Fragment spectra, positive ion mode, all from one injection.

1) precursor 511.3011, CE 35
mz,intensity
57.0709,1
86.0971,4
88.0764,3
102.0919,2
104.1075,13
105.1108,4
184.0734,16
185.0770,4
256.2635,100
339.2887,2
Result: Tentative formulas, best first: C26H43N2O8+, score 0.58. Under C26H43N2O8+: fragments: 256.2635 C16H34NO+, 104.1075 C5H14NO+. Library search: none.

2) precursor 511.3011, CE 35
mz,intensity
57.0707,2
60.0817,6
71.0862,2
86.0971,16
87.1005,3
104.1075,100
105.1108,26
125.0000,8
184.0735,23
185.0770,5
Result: Tentative formulas, best first: C26H43N2O8+, score 0.10. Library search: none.

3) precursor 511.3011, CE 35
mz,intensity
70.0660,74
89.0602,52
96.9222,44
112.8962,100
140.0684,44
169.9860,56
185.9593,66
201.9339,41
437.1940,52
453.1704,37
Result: Formula: undetermined. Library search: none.

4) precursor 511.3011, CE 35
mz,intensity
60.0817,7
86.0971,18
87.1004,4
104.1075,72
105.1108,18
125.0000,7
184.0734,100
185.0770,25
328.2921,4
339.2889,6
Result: Tentative formulas, best first: C26H43N2O8+, score 0.22. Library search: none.

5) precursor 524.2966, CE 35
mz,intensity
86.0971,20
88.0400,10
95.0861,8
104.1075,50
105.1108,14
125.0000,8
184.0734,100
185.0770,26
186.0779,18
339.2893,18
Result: Tentatively the lipid LPS 18:1 (C24H46NO9P, [M+H]+).
Fragment ions: 339.2893 C21H39O3+; 184.0734 C5H15NO4P+; 125.0000 C2H6O4P+; 104.1075 C5H14NO+; 95.0861 C7H11+; 88.0400 C3H6NO2+; 86.0971 C5H12N+

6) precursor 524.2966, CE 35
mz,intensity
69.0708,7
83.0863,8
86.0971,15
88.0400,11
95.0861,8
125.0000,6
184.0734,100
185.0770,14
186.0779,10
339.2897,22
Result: Likely formula C24H46NO9P ([M+H]+, ion C24H47NO9P+). A better scan would help confirm this. The spectrum may be mixed.
Fragment ions: 339.2897 C21H39O3+; 184.0734 C5H15NO4P+; 125.0000 C2H6O4P+; 95.0861 C7H11+; 88.0400 C3H6NO2+; 86.0971 C5H12N+; 83.0863 C6H11+; 69.0708 C5H9+

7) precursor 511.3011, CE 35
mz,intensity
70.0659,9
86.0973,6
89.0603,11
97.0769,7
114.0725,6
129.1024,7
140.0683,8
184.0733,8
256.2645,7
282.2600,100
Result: Formula: undetermined. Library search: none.

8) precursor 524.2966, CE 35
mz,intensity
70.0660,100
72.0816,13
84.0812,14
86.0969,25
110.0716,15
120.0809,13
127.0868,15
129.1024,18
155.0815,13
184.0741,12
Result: Formula: undetermined. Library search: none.

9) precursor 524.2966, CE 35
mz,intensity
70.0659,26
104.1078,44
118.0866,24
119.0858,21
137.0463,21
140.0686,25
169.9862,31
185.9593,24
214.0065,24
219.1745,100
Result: Formula: undetermined. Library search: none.

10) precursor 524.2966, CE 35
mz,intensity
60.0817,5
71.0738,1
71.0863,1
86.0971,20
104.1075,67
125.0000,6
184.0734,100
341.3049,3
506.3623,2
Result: Tentatively the lipid PC 16:1;O (C24H46NO9P, [M+H]+). A better scan would help confirm this. The spectrum may be mixed.
Fragment ions: 184.0734 C5H15NO4P+; 125.0000 C2H6O4P+; 104.1075 C5H14NO+; 86.0971 C5H12N+

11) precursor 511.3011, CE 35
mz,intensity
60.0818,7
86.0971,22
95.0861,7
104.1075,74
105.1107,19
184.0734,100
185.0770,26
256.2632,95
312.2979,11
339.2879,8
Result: Tentative formulas, best first: C26H43N2O8+, score 0.29. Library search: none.

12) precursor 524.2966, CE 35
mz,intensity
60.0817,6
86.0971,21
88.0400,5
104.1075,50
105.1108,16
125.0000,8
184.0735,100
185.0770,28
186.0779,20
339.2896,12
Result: Tentatively the lipid LPS 18:1 (C24H46NO9P, [M+H]+).
Fragment ions: 339.2896 C21H39O3+; 184.0735 C5H15NO4P+; 125.0000 C2H6O4P+; 104.1075 C5H14NO+; 88.0400 C3H6NO2+; 86.0971 C5H12N+

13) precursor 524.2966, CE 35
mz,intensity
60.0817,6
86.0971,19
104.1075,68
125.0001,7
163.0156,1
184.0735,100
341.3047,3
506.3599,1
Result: Tentatively the lipid PC 16:1;O (C24H46NO9P, [M+H]+). A better scan would help confirm this.
Fragment ions: 184.0735 C5H15NO4P+; 125.0001 C2H6O4P+; 104.1075 C5H14NO+; 86.0971 C5H12N+

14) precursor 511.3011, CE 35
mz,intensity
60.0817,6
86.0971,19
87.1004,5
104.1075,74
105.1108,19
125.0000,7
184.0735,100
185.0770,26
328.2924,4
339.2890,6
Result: Tentative formulas, best first: C26H43N2O8+, score 0.11. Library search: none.

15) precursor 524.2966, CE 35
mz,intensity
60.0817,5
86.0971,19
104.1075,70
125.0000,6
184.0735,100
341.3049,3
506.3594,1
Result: Tentatively the lipid LPC 16:2;O2 (C24H46NO9P, [M+H]+). A better scan would help confirm this.
Fragment ions: 184.0735 C5H15NO4P+; 125.0000 C2H6O4P+; 104.1075 C5H14NO+; 86.0971 C5H12N+

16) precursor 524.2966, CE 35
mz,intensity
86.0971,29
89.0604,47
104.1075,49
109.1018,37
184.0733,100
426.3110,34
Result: Best ion formula, uncertain: C24H47NO9P+.
Fragment ions: 184.0733 C5H15NO4P+; 109.1018 C8H13+; 104.1075 C5H14NO+; 89.0604 C4H9O2+; 86.0971 C5H12N+

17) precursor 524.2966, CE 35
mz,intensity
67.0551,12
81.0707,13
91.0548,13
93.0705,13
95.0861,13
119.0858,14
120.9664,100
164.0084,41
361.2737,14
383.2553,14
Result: Ion formula C24H47NO9P+; adduct and structure open. A better scan would help confirm this.

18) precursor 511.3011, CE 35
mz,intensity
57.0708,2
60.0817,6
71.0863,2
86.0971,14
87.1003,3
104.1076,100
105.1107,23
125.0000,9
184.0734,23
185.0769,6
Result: Tentative formulas, best first: C26H43N2O8+, score 0.10. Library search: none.

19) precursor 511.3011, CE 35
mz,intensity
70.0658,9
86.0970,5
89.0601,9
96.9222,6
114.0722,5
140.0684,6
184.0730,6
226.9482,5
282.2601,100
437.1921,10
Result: Formula: undetermined. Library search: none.

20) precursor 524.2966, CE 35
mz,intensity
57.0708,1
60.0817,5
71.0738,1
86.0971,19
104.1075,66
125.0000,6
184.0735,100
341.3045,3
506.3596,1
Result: Tentatively the lipid PC 16:1;O (C24H46NO9P, [M+H]+). A better scan would help confirm this.
Fragment ions: 184.0735 C5H15NO4P+; 125.0000 C2H6O4P+; 104.1075 C5H14NO+; 86.0971 C5H12N+

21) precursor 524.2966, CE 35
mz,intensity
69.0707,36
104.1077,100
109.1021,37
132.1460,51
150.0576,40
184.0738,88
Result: Best ion formula, uncertain: C24H47NO9P+.
Fragment ions: 184.0738 C5H15NO4P+; 104.1077 C5H14NO+; 69.0707 C5H9+

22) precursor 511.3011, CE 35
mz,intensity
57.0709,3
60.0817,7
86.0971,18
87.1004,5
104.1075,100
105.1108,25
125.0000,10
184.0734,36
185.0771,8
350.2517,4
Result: Tentative formulas, best first: C26H43N2O8+, score 0.10. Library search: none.

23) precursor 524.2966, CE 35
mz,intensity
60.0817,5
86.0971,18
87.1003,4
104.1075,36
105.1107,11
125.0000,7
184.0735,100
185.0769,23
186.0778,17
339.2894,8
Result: Tentatively the lipid PC 16:1;O (C24H46NO9P, [M+H]+).
Fragment ions: 339.2894 C21H39O3+; 184.0735 C5H15NO4P+; 125.0000 C2H6O4P+; 104.1075 C5H14NO+; 86.0971 C5H12N+; 60.0817 C3H10N+

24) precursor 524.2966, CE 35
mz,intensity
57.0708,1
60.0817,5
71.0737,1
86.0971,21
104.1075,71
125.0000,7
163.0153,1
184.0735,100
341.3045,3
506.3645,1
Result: Tentatively the lipid PC 16:1;O (C24H46NO9P, [M+H]+).
Fragment ions: 184.0735 C5H15NO4P+; 125.0000 C2H6O4P+; 104.1075 C5H14NO+; 86.0971 C5H12N+

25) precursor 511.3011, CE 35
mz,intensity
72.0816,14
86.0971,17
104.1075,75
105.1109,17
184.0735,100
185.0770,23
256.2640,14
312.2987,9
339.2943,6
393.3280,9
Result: Formula: undetermined. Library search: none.

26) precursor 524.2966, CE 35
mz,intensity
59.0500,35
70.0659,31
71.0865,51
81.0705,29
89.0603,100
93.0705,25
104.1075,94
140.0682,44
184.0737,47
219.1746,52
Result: Likely formula C24H46NO9P ([M+H]+, ion C24H47NO9P+). A better scan would help confirm this.
Fragment ions: 219.1746 C15H23O+; 184.0737 C5H15NO4P+; 104.1075 C5H14NO+; 93.0705 C7H9+; 89.0603 C4H9O2+; 81.0705 C6H9+; 70.0659 C4H8N+; 59.0500 C3H7O+

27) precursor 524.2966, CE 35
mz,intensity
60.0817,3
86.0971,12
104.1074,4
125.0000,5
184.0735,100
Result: Tentatively the lipid LPC 16:2;O2 (C24H46NO9P, [M+H]+).
Fragment ions: 184.0735 C5H15NO4P+; 125.0000 C2H6O4P+; 104.1074 C5H14NO+; 86.0971 C5H12N+

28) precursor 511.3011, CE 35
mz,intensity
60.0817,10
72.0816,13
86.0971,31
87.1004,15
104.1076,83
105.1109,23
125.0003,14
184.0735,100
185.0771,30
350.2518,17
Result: Tentative formulas, best first: C26H43N2O8+, score 0.14. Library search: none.

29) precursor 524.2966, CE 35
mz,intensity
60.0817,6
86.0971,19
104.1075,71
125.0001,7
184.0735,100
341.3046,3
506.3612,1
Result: Tentatively the lipid PC 16:1;O (C24H46NO9P, [M+H]+). A better scan would help confirm this.
Fragment ions: 184.0735 C5H15NO4P+; 125.0001 C2H6O4P+; 104.1075 C5H14NO+; 86.0971 C5H12N+

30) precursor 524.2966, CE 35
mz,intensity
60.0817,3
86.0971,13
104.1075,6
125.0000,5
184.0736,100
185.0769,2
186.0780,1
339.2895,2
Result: Tentatively the lipid PC 16:1;O (C24H46NO9P, [M+H]+).
Fragment ions: 184.0736 C5H15NO4P+; 125.0000 C2H6O4P+; 104.1075 C5H14NO+; 86.0971 C5H12N+

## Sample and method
Source: Homo sapiens
Instrument: Thermo LTQ XL
Preparation in this study: Tissue homogenized in 80% methanol, then dichloromethane/methanol (3:1) for lipids; dried extract. UPLC on C18 (50 x 2.1 mm, 1.7 um) with HRMS on Thermo LTQ XL, positive and negative modes.
Sample: material: lung tissue; chromatography: Reversed phase; ACQUITY UPLC BEH C18 (50 x 2.1mm,1.7um)
Study: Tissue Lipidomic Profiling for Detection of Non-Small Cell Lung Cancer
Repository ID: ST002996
